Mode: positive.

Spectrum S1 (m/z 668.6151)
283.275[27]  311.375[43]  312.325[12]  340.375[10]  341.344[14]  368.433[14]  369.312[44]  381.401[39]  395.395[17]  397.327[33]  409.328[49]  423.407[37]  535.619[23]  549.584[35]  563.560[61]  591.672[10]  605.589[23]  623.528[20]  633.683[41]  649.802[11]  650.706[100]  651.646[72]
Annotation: Tentative composition C41H82NO5+. Much of the strong signal is not assigned to this ion. Retention 61.8 min.

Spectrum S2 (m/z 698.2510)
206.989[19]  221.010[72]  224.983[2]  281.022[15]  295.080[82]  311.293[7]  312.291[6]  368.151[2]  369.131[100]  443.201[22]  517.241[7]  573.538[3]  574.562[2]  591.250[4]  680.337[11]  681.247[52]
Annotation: Reads as siloxane background ion. This scan alone may not settle the call. Confidence 0.93. Retention 62.0 min.

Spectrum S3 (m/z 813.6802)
183.991[100][C7H5O4P+•]  184.987[10][C6H4NO4P+•]  795.736[11]  796.784[18]
Annotation: Tentative composition C47H94N2O6P+. Confidence 0.51. Retention 62.0 min.

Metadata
Source: Mus musculus
Instrument: LTQ Orbitrap Velos Pro
Time: 2 days
Method: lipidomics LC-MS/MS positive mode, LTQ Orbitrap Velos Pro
Material: lung
Study: Mouse lung lipidomics response to a wild type infectious clone of H7N9 Influenza virus and mutants
Tags: omics, lipidomics, H7N9
